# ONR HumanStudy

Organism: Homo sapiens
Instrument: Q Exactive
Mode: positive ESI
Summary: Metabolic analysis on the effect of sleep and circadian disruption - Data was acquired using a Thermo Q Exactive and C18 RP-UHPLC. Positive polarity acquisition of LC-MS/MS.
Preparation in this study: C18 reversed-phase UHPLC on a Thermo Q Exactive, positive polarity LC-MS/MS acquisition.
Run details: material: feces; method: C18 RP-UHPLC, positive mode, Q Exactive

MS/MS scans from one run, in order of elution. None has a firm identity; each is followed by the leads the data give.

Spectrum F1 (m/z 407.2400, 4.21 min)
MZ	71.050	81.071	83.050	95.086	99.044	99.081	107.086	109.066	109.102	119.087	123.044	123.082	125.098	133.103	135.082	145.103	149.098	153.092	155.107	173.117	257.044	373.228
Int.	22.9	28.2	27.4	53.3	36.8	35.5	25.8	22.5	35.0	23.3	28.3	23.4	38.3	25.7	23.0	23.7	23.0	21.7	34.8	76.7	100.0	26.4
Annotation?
Best ion formula, uncertain: C23H35O6+. This ion alone may not settle the call. Estimated probability 0.58.
Annotated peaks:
173.117 C9H17O3+
155.107 C9H15O2+
123.044 C7H7O2+
119.087 C9H11+
109.102 C8H13+
109.066 C7H9O+
107.086 C8H11+
99.081 C6H11O+
99.044 C5H7O2+
95.086 C7H11+
83.050 C5H7O+
81.071 C6H9+
71.050 C4H7O+

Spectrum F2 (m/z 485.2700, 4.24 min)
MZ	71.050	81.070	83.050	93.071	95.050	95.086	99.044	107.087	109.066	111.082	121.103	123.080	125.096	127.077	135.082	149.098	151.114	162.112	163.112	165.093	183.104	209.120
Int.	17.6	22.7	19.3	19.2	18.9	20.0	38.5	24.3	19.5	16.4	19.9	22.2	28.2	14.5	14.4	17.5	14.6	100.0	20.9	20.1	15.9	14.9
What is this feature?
Low-mass fragments fit 121.103 C9H13+, 111.082 C7H11O+, 109.066 C7H9O+, 107.087 C8H11+, 95.086 C7H11+, 95.050 C6H7O+, 93.071 C7H9+, 83.050 C5H7O+, 81.070 C6H9+.

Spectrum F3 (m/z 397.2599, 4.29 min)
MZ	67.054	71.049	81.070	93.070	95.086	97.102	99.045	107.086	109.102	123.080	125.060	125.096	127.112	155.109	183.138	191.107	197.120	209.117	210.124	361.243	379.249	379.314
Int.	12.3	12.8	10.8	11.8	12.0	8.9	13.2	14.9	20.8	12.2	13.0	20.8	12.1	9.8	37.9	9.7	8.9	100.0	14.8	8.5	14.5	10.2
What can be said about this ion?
Best ion formula, uncertain: C22H37O6+. This ion alone may not settle the call. Estimated probability 0.72.
Annotated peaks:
379.249 C22H35O5+ (H2O lost)
209.117 C12H17O3+ (C10H20O3 lost)
191.107 C12H15O2+
183.138 C11H19O2+
127.112 C8H15O+
125.060 C7H9O2+
109.102 C8H13+
107.086 C8H11+
99.045 C5H7O2+
97.102 C7H13+
95.086 C7H11+
93.070 C7H9+
81.070 C6H9+
71.049 C4H7O+
67.054 C5H7+

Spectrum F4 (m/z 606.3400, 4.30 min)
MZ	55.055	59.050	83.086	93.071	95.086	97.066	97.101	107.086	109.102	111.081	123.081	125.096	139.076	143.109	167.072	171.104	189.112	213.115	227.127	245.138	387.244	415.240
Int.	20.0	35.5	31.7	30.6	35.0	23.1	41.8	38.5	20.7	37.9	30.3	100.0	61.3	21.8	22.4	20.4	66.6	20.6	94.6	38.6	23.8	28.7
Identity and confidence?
Low-mass fragments fit 109.102 C8H13+, 107.086 C8H11+, 97.101 C7H13+, 97.066 C6H9O+, 95.086 C7H11+, 93.071 C7H9+, 83.086 C6H11+, 59.050 C3H7O+, 55.055 C4H7+.

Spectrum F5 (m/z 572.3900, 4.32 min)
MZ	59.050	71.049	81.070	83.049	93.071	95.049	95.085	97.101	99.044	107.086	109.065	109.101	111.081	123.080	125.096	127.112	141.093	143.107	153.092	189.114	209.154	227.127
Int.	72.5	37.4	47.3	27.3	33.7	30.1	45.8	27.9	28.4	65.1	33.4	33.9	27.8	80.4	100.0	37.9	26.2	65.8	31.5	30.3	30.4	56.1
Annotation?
Low-mass fragments fit 109.101 C8H13+, 107.086 C8H11+, 97.101 C7H13+, 95.085 C7H11+, 93.071 C7H9+, 81.070 C6H9+, 59.050 C3H7O+. Tentative formulas, best first: C29H54N3O8+ 0.09.

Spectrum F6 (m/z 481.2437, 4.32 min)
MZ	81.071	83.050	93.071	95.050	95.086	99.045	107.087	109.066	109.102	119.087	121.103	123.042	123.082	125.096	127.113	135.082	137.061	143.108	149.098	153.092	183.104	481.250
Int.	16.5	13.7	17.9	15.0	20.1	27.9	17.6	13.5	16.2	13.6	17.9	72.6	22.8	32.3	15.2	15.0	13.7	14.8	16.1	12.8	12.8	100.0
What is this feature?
Low-mass fragments fit 153.092 C9H13O2+, 121.103 C9H13+, 109.102 C8H13+, 109.066 C7H9O+, 107.087 C8H11+, 99.045 C5H7O2+, 95.086 C7H11+, 95.050 C6H7O+, 93.071 C7H9+, 83.050 C5H7O+, 81.071 C6H9+.

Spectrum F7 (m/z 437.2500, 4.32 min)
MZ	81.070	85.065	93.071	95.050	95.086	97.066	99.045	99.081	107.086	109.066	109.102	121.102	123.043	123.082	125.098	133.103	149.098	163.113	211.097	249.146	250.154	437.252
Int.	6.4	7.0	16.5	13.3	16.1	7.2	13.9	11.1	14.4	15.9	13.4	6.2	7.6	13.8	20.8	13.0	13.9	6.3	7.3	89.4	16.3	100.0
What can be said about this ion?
Best ion formula, uncertain: C22H38NaO7+. This ion alone may not settle the call. Estimated probability 0.73.
Annotated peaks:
437.252 C22H38NaO7+ precursor
249.146 C13H22NaO3+ (C9H16O4 lost)
211.097 C11H15O4+
133.103 C10H13+
121.102 C9H13+
109.102 C8H13+
109.066 C7H9O+
107.086 C8H11+
99.081 C6H11O+
99.045 C5H7O2+
97.066 C6H9O+
95.086 C7H11+
95.050 C6H7O+
93.071 C7H9+
85.065 C5H9O+
81.070 C6H9+

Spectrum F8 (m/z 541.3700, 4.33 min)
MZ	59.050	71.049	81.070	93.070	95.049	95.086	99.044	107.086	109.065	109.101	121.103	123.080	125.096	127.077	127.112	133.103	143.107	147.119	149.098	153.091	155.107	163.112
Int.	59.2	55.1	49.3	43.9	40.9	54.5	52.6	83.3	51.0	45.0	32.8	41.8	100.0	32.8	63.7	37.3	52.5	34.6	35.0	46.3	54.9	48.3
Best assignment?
Best ion formula, uncertain: C30H53O8+. Estimated probability 0.56.
Annotated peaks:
163.112 C11H15O+
155.107 C9H15O2+
153.091 C9H13O2+
143.107 C8H15O2+
127.112 C8H15O+
121.103 C9H13+
109.101 C8H13+
109.065 C7H9O+
107.086 C8H11+
99.044 C5H7O2+
95.086 C7H11+
95.049 C6H7O+
93.070 C7H9+
81.070 C6H9+
71.049 C4H7O+
59.050 C3H7O+

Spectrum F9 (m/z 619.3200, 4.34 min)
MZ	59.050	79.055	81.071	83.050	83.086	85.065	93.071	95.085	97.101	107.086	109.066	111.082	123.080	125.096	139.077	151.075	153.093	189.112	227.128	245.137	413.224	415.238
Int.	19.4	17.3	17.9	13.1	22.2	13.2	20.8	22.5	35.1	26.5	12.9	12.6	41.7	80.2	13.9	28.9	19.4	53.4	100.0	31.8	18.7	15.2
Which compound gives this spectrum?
Low-mass fragments fit 111.082 C7H11O+, 109.066 C7H9O+, 107.086 C8H11+, 97.101 C7H13+, 95.085 C7H11+, 93.071 C7H9+, 83.086 C6H11+, 81.071 C6H9+, 79.055 C6H7+, 59.050 C3H7O+.

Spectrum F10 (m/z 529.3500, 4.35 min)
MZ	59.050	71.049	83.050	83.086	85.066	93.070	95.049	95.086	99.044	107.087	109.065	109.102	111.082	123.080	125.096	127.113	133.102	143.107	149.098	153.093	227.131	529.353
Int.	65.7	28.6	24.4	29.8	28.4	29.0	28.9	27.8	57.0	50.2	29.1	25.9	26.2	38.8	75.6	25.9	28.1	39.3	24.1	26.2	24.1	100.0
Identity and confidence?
Low-mass fragments fit 133.102 C10H13+, 111.082 C7H11O+, 109.102 C8H13+, 107.087 C8H11+, 95.086 C7H11+, 93.070 C7H9+, 83.086 C6H11+, 59.050 C3H7O+. Tentative formulas, best first: C32H49O6+ 0.50.

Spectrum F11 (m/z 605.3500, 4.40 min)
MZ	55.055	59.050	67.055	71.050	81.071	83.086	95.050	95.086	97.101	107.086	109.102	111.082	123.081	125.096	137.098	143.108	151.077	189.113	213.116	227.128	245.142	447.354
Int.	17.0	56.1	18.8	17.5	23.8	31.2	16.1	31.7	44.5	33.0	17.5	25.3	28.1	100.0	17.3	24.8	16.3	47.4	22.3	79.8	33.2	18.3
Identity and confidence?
Ion C30H53O12+, likely [M+H]+ of C30H52O12; structure open. Estimated probability 0.77.
Annotated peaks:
227.128 C12H19O4+
189.113 C9H17O4+
111.082 C7H11O+
109.102 C8H13+
107.086 C8H11+
97.101 C7H13+
95.086 C7H11+
95.050 C6H7O+
83.086 C6H11+
81.071 C6H9+
71.050 C4H7O+
67.055 C5H7+
59.050 C3H7O+
55.055 C4H7+

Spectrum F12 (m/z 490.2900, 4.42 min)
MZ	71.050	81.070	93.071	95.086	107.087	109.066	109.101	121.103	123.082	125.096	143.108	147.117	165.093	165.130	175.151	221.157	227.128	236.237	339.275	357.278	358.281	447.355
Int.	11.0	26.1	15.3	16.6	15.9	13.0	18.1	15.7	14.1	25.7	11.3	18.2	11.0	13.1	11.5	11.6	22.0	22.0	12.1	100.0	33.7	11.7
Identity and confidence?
Low-mass fragments fit 147.117 C11H15+, 121.103 C9H13+, 109.101 C8H13+, 109.066 C7H9O+, 107.087 C8H11+, 95.086 C7H11+, 93.071 C7H9+, 81.070 C6H9+, 71.050 C4H7O+.

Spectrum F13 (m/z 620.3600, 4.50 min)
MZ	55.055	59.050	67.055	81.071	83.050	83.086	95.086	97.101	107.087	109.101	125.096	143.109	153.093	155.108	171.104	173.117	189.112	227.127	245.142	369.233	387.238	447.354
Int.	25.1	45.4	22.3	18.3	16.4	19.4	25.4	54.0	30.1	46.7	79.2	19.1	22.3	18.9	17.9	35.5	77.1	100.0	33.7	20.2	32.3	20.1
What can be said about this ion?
Best ion formula, uncertain: C30H54NO12+. This scan alone may not settle the call. Estimated probability 0.84.
Annotated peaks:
387.238 C20H35O7+
227.127 C12H19O4+
189.112 C9H17O4+
173.117 C9H17O3+
109.101 C8H13+
107.087 C8H11+
97.101 C7H13+
95.086 C7H11+
83.086 C6H11+
83.050 C5H7O+
81.071 C6H9+
67.055 C5H7+
59.050 C3H7O+
55.055 C4H7+

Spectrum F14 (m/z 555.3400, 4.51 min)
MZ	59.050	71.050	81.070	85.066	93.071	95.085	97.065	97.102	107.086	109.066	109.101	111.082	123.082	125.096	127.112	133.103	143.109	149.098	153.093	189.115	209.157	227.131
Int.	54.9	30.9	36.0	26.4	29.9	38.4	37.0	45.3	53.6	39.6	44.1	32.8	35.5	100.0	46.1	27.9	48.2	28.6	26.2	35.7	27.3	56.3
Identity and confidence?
Low-mass fragments fit 111.082 C7H11O+, 109.101 C8H13+, 109.066 C7H9O+, 107.086 C8H11+, 97.102 C7H13+, 95.085 C7H11+, 93.071 C7H9+, 81.070 C6H9+, 71.050 C4H7O+, 59.050 C3H7O+.

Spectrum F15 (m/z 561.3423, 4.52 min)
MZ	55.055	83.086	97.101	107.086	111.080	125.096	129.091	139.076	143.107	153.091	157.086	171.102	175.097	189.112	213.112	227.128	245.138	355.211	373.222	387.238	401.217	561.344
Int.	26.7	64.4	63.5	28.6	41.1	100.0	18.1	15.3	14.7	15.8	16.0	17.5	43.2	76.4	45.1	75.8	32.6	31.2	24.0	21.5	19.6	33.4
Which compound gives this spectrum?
Low-mass fragments fit 107.086 C8H11+, 97.101 C7H13+, 83.086 C6H11+, 55.055 C4H7+. Tentative formulas, best first: C32H49O8+ 0.21.
